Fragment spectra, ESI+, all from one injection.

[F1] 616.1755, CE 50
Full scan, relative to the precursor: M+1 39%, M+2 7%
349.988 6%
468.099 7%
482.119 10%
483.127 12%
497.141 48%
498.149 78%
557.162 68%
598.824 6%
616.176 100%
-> Formula candidates: C28H30N3O13+ (score 0.19, explains 93%). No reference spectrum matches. Observed at 430 s.

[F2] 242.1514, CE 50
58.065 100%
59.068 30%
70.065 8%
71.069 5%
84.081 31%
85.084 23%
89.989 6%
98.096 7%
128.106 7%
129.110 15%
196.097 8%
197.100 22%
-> Fragments with one fitting formula: 128.106 C7H14NO+, 98.096 C6H12N+, 84.081 C5H10N+, 70.065 C4H8N+, 58.065 C3H8N+. No formula scored well. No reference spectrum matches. The spectrum may be mixed. Observed at 429 s.

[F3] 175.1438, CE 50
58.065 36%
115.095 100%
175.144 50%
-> Ion formula C8H19N2O2+; adduct and structure open. A better scan would help confirm this. The spectrum may be mixed. Observed at 430 s.

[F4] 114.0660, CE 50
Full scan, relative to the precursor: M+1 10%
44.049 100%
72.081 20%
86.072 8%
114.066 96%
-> [M+H]+ of C4H7N3O, probably Creatinine, CN1CC(=O)NC1=N. Likely class: Carboxylic acids and derivatives. Observed at 430 s.
Peak formulas, by exact mass: 114.066 C4H8N3O+ precursor; 86.072 C3H8N3+; 44.049 C2H6N+
Possible structures for C4H7N3O [M+H]+ (probability): Creatinine, CN1CC(=O)NC1=N: 87%; other: 13%

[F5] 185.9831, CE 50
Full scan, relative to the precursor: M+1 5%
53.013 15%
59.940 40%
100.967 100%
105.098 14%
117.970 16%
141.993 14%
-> Likely inorganic or metal-containing ion. Observed at 429 s.

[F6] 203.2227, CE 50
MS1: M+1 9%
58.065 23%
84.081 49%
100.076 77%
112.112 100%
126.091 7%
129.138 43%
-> [M+H]+ of C10H26N4, probably Spermine, NCCCNCCCCNCCCN. Observed at 429 s.

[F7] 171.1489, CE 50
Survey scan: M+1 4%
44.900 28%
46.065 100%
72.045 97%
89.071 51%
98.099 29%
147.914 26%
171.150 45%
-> [M+H]+ of C9H18N2O, probably 3-Cyclohexyl-1,1-dimethylurea, CN(C)C(=O)NC1CCCCC1. Likely class: Organic carbonic acids and derivatives. Observed at 428 s.
Peak formulas, by exact mass: 171.150 C9H19N2O+ precursor; 89.071 C3H9N2O+; 72.045 C3H6NO+; 46.065 C2H8N+
Possible structures for C9H18N2O [M+H]+ (probability): 3-Cyclohexyl-1,1-dimethylurea, CN(C)C(=O)NC1CCCCC1: 87%; other: 13%

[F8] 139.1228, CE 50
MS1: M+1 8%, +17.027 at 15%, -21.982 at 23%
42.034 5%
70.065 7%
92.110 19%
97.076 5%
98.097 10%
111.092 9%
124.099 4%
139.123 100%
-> Ion formula C8H15N2+; adduct and structure open. Observed at 429 s.
Peak formulas, by exact mass: 139.123 C8H15N2+ precursor; 111.092 C6H11N2+; 98.097 C6H12N+; 97.076 C5H9N2+; 70.065 C4H8N+; 42.034 C2H4N+

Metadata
Species: Homo sapiens (uninfected)
Acquired on: Thermo Orbitrap Exploris 240
Health: uninfected
Material: red blood cells
Time: 12 h
Treatment: vehicle (DMSO)
Sample: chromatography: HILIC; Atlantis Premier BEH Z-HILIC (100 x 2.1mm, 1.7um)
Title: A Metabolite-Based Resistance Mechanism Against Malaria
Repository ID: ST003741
